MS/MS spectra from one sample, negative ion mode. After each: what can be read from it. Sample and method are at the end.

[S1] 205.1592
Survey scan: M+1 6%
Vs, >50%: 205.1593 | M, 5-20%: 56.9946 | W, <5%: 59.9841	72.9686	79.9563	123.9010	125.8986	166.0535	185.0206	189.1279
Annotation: Best ion formula, uncertain: C14H21O-. Possibly formed in the source. tR 1.5 min. Collision energy 35.

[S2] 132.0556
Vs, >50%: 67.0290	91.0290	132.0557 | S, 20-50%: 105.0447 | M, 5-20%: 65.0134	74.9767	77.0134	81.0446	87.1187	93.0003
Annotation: Precursor loses HCN to 105.0447. No formula scored well. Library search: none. tR 1.2 min. Collision energy 35.

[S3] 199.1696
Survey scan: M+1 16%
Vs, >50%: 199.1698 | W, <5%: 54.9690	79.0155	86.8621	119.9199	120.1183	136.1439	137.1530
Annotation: Best ion formula, uncertain: C12H23O2-. This scan alone may not settle the call. tR 1.4 min. Collision energy 35.

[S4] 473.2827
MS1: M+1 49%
Vs, >50%: 473.2829 [C28H42O4P- (precursor)] | M, 5-20%: 205.1597 [C14H21O-] | W, <5%: 76.8890	82.0676	86.1149	215.0492 [C9H12O4P-]	218.9521	218.9650	236.0427	267.1162 [C14H20O3P-]	362.9033	378.8095	443.2366 [C26H36O4P- (loss of C2H6)]	457.2519 [C27H38O4P- (loss of CH4)]
Annotation: Best ion formula, uncertain: C28H42O4P-. This scan alone may not settle the call. tR 2.0 min. Collision energy 35.
Candidates for C28H43O4P [M-H]-, with the chance of each: 23% bis(3,5-ditert-butyl-4-hydroxyphenyl)phosphinic acid, CC(C)(C)c1cc(P(=O)(O)c2cc(C(C)(C)C)c(O)c(C(C)(C)C)c2)cc(C(C)(C)C)c1O | 10% bis(2,4-ditert-butylphenyl) hydrogen phosphate, CC(C)(C)c1ccc(OP(=O)(O)Oc2ccc(C(C)(C)C)cc2C(C)(C)C)c(C(C)(C)C)c1 | 4% CC(C)(C)CC(C)(C)c1ccc(OP(=O)(O)Oc2ccc(C(C)(C)CC(C)(C)C)cc2)cc1 | 63% something else

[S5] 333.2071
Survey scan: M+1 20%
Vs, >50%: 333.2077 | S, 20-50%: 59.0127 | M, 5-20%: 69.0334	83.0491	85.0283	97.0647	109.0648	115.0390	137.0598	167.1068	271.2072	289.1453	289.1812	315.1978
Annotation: Ion C20H29O4-, likely [M-H]- of C20H30O4; structure open. tR 1.8 min. Collision energy 35.

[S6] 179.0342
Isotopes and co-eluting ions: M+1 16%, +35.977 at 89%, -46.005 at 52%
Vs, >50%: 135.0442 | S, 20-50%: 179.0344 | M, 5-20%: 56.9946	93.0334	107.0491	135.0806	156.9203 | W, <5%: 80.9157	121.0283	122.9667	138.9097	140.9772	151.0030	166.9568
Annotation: Precursor loses CO2 to 135.0442, C3H2O3 to 93.0334. No formula scored well. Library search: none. tR 2.0 min. Collision energy 35.

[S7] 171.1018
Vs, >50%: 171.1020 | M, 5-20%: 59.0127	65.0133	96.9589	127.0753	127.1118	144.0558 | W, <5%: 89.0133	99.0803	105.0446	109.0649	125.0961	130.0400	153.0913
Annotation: Ion formula C9H15O3-; adduct and structure open. This scan alone may not settle the call. The spectrum may be mixed. tR 2.0 min. Collision energy 35.

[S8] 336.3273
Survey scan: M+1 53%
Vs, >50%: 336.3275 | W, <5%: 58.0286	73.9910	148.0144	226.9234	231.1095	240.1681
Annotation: Best ion formula, uncertain: C22H42NO-. This scan alone may not settle the call. tR 1.8 min. Collision energy 35.

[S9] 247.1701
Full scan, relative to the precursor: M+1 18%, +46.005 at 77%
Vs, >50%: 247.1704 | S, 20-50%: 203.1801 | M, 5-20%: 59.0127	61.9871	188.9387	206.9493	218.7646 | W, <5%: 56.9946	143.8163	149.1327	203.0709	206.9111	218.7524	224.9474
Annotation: Ion formula C16H23O2-; adduct and structure open. tR 1.4 min. Collision energy 35.

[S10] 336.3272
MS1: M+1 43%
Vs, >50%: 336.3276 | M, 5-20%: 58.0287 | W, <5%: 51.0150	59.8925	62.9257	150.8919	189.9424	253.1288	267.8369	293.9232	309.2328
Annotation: Best ion formula, uncertain: C22H42NO-. This scan alone may not settle the call. tR 1.6 min. Collision energy 35.

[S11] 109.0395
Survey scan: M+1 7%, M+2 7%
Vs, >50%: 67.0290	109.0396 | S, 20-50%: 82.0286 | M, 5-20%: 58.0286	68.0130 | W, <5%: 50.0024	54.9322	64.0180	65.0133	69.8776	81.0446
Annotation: Precursor loses HCN to 82.0286, C2H2O to 67.0290. No formula scored well. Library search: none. tR 1.9 min. Collision energy 35.

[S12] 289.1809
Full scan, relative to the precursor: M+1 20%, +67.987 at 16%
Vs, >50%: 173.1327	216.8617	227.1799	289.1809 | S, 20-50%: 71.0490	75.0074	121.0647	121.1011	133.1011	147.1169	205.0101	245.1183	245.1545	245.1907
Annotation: Best ion formula, uncertain: C18H25O3-. This scan alone may not settle the call. tR 1.5 min. Collision energy 35.

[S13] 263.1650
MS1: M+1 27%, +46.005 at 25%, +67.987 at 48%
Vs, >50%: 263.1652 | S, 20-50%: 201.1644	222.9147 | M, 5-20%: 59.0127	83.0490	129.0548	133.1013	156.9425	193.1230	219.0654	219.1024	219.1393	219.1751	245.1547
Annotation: Ion C16H23O3-, likely [M-H]- of C16H24O3; structure open. tR 1.7 min. Collision energy 35.

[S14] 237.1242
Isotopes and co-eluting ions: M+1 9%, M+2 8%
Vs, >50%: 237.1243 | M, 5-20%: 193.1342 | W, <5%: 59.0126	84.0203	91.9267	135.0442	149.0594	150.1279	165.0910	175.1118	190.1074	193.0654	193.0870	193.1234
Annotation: Ion formula C12H17N2O3-; adduct and structure open. This scan alone may not settle the call. tR 2.0 min. Collision energy 35.

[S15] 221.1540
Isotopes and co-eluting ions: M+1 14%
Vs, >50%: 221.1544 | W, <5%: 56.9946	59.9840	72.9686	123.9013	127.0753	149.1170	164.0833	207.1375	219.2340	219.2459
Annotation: Best ion formula, uncertain: C14H21O2-. This scan alone may not settle the call. tR 1.3 min. Collision energy 35.

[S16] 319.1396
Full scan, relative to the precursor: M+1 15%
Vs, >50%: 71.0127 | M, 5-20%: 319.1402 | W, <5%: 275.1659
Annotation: Best ion formula, uncertain: C14H23O8-. tR 1.9 min. Collision energy 35.

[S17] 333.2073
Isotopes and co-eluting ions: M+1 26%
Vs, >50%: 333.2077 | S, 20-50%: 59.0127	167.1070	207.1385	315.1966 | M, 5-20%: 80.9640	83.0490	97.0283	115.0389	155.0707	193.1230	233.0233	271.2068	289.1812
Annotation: Ion C20H29O4-, likely [M-H]- of C20H30O4; structure open. tR 1.4 min. Collision energy 35.

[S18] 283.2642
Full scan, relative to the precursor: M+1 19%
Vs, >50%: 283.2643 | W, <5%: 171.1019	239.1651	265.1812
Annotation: Ion formula C18H35O2-; adduct and structure open. tR 1.8 min. Collision energy 35.

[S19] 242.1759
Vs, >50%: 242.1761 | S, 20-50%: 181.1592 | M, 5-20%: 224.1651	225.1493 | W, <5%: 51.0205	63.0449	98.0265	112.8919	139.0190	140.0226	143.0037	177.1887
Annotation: Ion formula C13H24NO3-; adduct and structure open. This scan alone may not settle the call. tR 1.9 min. Collision energy 35.

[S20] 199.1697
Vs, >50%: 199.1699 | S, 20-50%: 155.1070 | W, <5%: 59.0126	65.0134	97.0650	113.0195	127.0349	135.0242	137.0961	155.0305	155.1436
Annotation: Best ion formula, uncertain: C12H23O2-. This scan alone may not settle the call. The spectrum may be mixed. tR 1.8 min. Collision energy 35.

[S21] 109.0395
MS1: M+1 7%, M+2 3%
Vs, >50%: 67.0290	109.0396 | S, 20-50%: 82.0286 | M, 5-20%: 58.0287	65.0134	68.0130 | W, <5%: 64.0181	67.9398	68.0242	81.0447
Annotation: Precursor loses HCN to 82.0286, C2H2O to 67.0290. No formula scored well. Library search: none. tR 1.4 min. Collision energy 35.

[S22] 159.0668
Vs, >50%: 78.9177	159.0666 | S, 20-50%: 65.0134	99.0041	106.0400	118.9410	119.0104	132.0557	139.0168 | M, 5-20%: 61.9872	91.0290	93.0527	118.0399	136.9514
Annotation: Best ion formula, uncertain: C8H7N4-. This scan alone may not settle the call. Some main peaks are unassigned, so the spectrum may be mixed. tR 1.5 min. Collision energy 35.

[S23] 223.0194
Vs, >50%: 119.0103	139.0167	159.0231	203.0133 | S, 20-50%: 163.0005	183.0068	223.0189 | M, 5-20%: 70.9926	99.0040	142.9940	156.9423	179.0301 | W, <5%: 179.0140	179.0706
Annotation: Best ion formula, uncertain: C6H5F6O2-. tR 1.7 min. Collision energy 35.

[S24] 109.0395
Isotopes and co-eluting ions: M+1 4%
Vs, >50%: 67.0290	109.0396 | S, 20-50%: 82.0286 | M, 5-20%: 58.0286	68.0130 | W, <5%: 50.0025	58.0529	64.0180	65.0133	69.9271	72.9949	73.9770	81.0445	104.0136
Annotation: Precursor loses HCN to 82.0286, C2H2O to 67.0290. No formula scored well. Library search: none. tR 1.5 min. Collision energy 35.

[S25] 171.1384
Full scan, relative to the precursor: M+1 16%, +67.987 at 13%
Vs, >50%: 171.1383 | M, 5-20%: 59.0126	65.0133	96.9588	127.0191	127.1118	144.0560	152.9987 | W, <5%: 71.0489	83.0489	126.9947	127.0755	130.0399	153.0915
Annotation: Best ion formula, uncertain: C10H19O2-. This spectrum alone may not be enough to confirm it. tR 1.9 min. Collision energy 35.

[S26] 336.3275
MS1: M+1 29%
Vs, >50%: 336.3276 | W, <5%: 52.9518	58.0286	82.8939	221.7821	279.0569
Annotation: Best ion formula, uncertain: C22H42NO-. tR 2.0 min. Collision energy 35.

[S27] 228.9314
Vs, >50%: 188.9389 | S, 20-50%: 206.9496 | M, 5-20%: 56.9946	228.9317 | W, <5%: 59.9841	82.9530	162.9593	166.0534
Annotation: Reads as inorganic or metal-containing ion. tR 1.3 min. Collision energy 35.

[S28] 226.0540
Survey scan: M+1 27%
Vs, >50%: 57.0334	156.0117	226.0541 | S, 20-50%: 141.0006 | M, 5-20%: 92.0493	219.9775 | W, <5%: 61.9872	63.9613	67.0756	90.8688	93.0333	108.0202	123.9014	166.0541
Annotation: Ion formula C10H12NO3S-; adduct and structure open. tR 1.3 min. Collision energy 35.

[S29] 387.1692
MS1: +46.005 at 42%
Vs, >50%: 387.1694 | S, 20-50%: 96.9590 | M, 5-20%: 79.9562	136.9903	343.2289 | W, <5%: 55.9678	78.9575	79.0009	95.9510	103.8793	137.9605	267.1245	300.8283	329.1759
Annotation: Best ion formula, uncertain: C15H31O9S-. This scan alone may not settle the call. tR 1.8 min. Collision energy 35.

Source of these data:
Acquired on: Q Exactive
Preparation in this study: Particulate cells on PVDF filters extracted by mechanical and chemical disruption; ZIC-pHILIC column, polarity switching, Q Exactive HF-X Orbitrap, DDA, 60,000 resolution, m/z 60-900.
Sample: latitude and longitude as deposited: 48.15 N, 123.01 W; time: 24 hours; material: marine particulate matter on filter; method: HILIC negative mode DDA; setting: Puget Sound seawater, 8 m depth, summer; dose: 90 nM; treatment: 13C7,15N-labelled homarine
Dataset: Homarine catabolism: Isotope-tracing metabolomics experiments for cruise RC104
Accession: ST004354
